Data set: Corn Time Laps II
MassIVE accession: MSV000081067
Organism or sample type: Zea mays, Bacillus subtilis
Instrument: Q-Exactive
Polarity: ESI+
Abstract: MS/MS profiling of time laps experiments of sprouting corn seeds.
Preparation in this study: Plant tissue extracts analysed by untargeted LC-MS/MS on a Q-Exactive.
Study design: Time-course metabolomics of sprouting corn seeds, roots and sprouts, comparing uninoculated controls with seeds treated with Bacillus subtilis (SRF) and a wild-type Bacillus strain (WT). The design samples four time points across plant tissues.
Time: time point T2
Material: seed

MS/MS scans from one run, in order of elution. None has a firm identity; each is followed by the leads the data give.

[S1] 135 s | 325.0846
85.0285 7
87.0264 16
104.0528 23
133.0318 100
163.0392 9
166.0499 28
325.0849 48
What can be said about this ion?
Ranked ion formulas (unconfirmed): C14H17N2O5S+, score 0.63. If right, neutral C14H16N2O5S, [M+H]+. Assuming C14H17N2O5S+: fragment formulas: 166.0499 C8H8NO3+, 163.0392 C9H7O3+, 133.0318 C5H9O2S+, 104.0528 C4H10NS+, 87.0264 C4H7S+, 85.0285 C4H5O2+. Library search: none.

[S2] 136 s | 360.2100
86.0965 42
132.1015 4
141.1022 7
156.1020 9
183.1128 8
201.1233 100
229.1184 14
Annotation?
Tentatively Asp-Leu-Ile, CCC(C)C(NC(=O)C(CC(C)C)NC(=O)C(N)CC(=O)O)C(=O)O or a related isomer (C16H29N3O6, [M+H]+). Likely class: Polypeptides. (p = 0.52).
Possible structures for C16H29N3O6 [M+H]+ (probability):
- Asp-Ile-Ile, CCC(C)C(NC(=O)C(NC(=O)C(N)CC(=O)O)C(C)CC)C(=O)O (0.11)
- Asp-Leu-Ile, CCC(C)C(NC(=O)C(CC(C)C)NC(=O)C(N)CC(=O)O)C(=O)O (0.08)
- Asp-Leu-Leu, CC(C)CC(NC(=O)C(CC(C)C)NC(=O)C(N)CC(=O)O)C(=O)O (0.07)
- Asp-Ile-Leu, CCC(C)C(NC(=O)C(N)CC(=O)O)C(=O)NC(CC(C)C)C(=O)O (0.07)
- other (0.67)
Annotated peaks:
- m/z 86.0965 C5H12N+
- m/z 132.1015 C6H14NO2+
- m/z 141.1022 C7H13N2O+
- m/z 156.1020 C8H14NO2+
- m/z 183.1128 C9H15N2O2+
- m/z 201.1233 C9H17N2O3+
- m/z 229.1184 C10H17N2O4+

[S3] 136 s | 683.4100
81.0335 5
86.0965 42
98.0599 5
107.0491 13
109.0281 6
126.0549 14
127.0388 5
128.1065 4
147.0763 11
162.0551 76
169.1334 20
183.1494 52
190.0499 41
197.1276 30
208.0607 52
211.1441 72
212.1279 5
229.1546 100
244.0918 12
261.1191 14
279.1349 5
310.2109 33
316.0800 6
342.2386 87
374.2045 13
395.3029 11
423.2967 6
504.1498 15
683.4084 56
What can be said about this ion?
C31H55N8O9+; most likely C31H54N8O9 as [M+H]+. No structure assigned. This scan alone may not settle the call. (p = 0.86).
Annotated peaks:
- m/z 81.0335 C5H5O+
- m/z 86.0965 C5H12N+
- m/z 98.0599 C5H8NO+
- m/z 107.0491 C7H7O+
- m/z 109.0281 C6H5O2+
- m/z 126.0549 C6H8NO2+
- m/z 127.0388 C6H7O3+
- m/z 128.1065 C7H14NO+
- m/z 147.0763 C5H11N2O3+
- m/z 162.0551 C9H8NO2+
- m/z 169.1334 C9H17N2O+
- m/z 183.1494 C10H19N2O+
- m/z 190.0499 C10H8NO3+
- m/z 197.1276 C10H17N2O2+
- m/z 211.1441 C11H19N2O2+
- m/z 212.1279 C11H18NO3+
- m/z 229.1546 C11H21N2O3+
- m/z 244.0918 C9H14N3O5+
- m/z 374.2045 C15H28N5O6+
- m/z 683.4084 C31H55N8O9+ precursor

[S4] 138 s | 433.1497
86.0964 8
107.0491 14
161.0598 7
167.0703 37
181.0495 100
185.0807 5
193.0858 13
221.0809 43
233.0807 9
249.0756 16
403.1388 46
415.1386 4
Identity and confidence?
C22H25O9+; most likely C22H24O9 as [M+H]+. No structure assigned. (p = 0.85).
Possible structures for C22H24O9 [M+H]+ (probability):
- C=C(C(=O)c1cc(OC)c(O)c(OC)c1)C(CO)C(=O)c1cc(OC)c(O)c(OC)c1 (0.18)
- COc1cc(C2OC(=O)C3C(c4cc(OC)c(O)c(OC)c4)OCC23)cc(OC)c1O (in silico) (0.09)
- other (0.73)
Annotated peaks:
- m/z 107.0491 C7H7O+
- m/z 161.0598 C10H9O2+
- m/z 167.0703 C9H11O3+
- m/z 181.0495 C9H9O4+
- m/z 185.0807 C9H13O4+
- m/z 193.0858 C11H13O3+
- m/z 221.0809 C12H13O4+
- m/z 233.0807 C13H13O4+
- m/z 249.0756 C13H13O5+
- m/z 403.1388 C21H23O8+
- m/z 415.1386 C22H23O8+

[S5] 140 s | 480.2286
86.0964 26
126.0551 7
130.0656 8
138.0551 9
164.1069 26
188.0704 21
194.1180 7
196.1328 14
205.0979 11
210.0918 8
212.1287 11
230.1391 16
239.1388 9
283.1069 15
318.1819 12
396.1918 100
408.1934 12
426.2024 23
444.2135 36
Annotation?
Low-mass fragments fit 130.0656 C9H8N+, 86.0964 C5H12N+. Commonly read as 86.0964 (leucine or isoleucine immonium), though other structures fit. Formula: undetermined. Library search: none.

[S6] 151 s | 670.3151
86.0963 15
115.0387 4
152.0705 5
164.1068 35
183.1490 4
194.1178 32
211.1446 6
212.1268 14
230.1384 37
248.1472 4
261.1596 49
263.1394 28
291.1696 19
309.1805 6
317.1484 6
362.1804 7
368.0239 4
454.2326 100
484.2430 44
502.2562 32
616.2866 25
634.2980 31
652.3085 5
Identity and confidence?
Precursor loses 3 H2O to 616.2866. Low-mass fragments fit 86.0963 C5H12N+. Formula: undetermined. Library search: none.

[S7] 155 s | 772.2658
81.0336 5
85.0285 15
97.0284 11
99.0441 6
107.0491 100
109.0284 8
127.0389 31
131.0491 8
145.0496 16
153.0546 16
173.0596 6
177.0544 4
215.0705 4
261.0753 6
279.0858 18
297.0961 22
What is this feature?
C34H46NO19+; most likely C34H42O19 as [M+NH4]+. No structure assigned. (p = 0.82).
Annotated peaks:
- m/z 81.0336 C5H5O+
- m/z 85.0285 C4H5O2+
- m/z 97.0284 C5H5O2+
- m/z 99.0441 C5H7O2+
- m/z 107.0491 C7H7O+
- m/z 109.0284 C6H5O2+
- m/z 127.0389 C6H7O3+
- m/z 131.0491 C9H7O+
- m/z 145.0496 C6H9O4+
- m/z 153.0546 C8H9O3+
- m/z 173.0596 C11H9O2+
- m/z 177.0544 C10H9O3+
- m/z 215.0705 C13H11O3+
- m/z 261.0753 C14H13O5+
- m/z 279.0858 C14H15O6+
- m/z 297.0961 C14H17O7+

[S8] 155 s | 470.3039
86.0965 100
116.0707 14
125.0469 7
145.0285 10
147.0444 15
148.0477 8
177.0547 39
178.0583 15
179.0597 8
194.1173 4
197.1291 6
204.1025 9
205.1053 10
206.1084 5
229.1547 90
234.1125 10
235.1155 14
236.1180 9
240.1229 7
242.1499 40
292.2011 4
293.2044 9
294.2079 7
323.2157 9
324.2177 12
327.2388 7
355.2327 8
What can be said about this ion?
Low-mass fragments fit 116.0707 C5H10NO2+, 86.0965 C5H12N+. Commonly read as 86.0965 (leucine or isoleucine immonium), though other structures fit. Formula: undetermined. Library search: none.

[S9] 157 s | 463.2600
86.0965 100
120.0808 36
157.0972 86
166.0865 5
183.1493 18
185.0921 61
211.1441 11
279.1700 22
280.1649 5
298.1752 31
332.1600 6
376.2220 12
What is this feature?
C20H39N4O6S+; most likely C20H38N4O6S as [M+H]+. No structure assigned. This scan alone may not settle the call. (p = 0.87).
Annotated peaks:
- m/z 86.0965 C5H12N+
- m/z 120.0808 C8H10N+
- m/z 157.0972 C7H13N2O2+
- m/z 166.0865 C9H12NO2+
- m/z 183.1493 C10H19N2O+
- m/z 185.0921 C8H13N2O3+
- m/z 211.1441 C11H19N2O2+
- m/z 279.1700 C15H23N2O3+
- m/z 280.1649 C14H22N3O3+
- m/z 298.1752 C14H24N3O4+
- m/z 376.2220 C20H30N3O4+

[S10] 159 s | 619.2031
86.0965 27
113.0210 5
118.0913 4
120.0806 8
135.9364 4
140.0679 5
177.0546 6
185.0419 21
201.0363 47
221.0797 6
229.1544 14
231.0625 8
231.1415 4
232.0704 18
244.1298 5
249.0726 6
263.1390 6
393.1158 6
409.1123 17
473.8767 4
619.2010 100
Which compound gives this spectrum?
Low-mass fragments fit 120.0806 C8H10N+, 86.0965 C5H12N+. Commonly read as 120.0806 (phenylalanine immonium), 86.0965 (leucine or isoleucine immonium), though other structures fit. Formula: undetermined. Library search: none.

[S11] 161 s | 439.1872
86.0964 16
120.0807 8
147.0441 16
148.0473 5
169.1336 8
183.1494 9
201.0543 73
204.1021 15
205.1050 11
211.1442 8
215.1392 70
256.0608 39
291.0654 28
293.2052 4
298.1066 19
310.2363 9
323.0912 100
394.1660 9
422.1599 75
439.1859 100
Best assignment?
Precursor loses NH3 to 422.1599. Ranked ion formulas (unconfirmed): C24H27N2O6+, score 0.65; C19H32N2NaO6S+, score 0.19. Assuming C24H27N2O6+: assigned ions: 422.1599 C24H24NO6+, 394.1660 C23H24NO5+, 323.0912 C19H15O5+, 298.1066 C17H16NO4+, 291.0654 C18H11O4+, 256.0608 C14H10NO4+, 215.1392 C10H19N2O3+, 211.1442 C11H19N2O2+, 204.1021 C12H14NO2+, 201.0543 C12H9O3+, 183.1494 C10H19N2O+, 169.1336 C9H17N2O+, 147.0441 C9H7O2+, 120.0807 C8H10N+, 86.0964 C5H12N+. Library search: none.

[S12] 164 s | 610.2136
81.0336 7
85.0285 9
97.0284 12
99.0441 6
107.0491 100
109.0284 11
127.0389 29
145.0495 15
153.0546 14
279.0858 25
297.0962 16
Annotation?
Best ion formula, uncertain: C28H36NO14+. (p = 0.70).
Annotated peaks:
- m/z 81.0336 C5H5O+
- m/z 85.0285 C4H5O2+
- m/z 97.0284 C5H5O2+
- m/z 99.0441 C5H7O2+
- m/z 107.0491 C7H7O+
- m/z 109.0284 C6H5O2+
- m/z 127.0389 C6H7O3+
- m/z 145.0495 C6H9O4+
- m/z 153.0546 C8H9O3+
- m/z 279.0858 C14H15O6+
- m/z 297.0962 C14H17O7+

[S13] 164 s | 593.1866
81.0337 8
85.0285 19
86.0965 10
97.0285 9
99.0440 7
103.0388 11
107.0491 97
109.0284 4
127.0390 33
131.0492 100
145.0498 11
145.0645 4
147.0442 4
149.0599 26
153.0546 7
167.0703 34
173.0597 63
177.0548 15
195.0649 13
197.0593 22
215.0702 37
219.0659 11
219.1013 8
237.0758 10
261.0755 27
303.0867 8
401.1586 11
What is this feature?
C28H33O14+; most likely C28H32O14 as [M+H]+. No structure assigned. (p = 0.90).
Annotated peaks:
- m/z 81.0337 C5H5O+
- m/z 85.0285 C4H5O2+
- m/z 97.0285 C5H5O2+
- m/z 99.0440 C5H7O2+
- m/z 103.0388 C4H7O3+
- m/z 107.0491 C7H7O+
- m/z 109.0284 C6H5O2+
- m/z 127.0390 C6H7O3+
- m/z 131.0492 C9H7O+
- m/z 145.0498 C6H9O4+
- m/z 145.0645 C10H9O+
- m/z 147.0442 C9H7O2+
- m/z 149.0599 C9H9O2+
- m/z 153.0546 C8H9O3+
- m/z 167.0703 C9H11O3+
- m/z 173.0597 C11H9O2+
- m/z 177.0548 C10H9O3+
- m/z 195.0649 C10H11O4+
- m/z 197.0593 C13H9O2+
- m/z 215.0702 C13H11O3+
- m/z 219.0659 C12H11O4+
- m/z 219.1013 C13H15O3+
- m/z 237.0758 C12H13O5+
- m/z 261.0755 C14H13O5+
- m/z 303.0867 C16H15O6+
- m/z 401.1586 C22H25O7+

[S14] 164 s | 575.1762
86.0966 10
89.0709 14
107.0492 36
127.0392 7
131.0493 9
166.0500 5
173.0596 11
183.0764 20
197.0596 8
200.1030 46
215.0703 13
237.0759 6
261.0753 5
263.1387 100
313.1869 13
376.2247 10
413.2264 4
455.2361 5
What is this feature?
The ion is C28H31O13+. Another ion of the same compound would help confirm this. Much of the strong signal is not assigned to this ion.

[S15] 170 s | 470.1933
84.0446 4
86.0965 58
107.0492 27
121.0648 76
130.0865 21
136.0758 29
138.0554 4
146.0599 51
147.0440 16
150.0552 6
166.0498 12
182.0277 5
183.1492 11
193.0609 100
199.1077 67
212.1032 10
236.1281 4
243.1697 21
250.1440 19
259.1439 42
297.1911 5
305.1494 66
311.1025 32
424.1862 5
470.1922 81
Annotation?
Low-mass fragments fit 86.0965 C5H12N+. Commonly read as 86.0965 (leucine or isoleucine immonium), though other structures fit. Ranked ion formulas (unconfirmed): C24H28N3O7+, score 0.22. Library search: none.
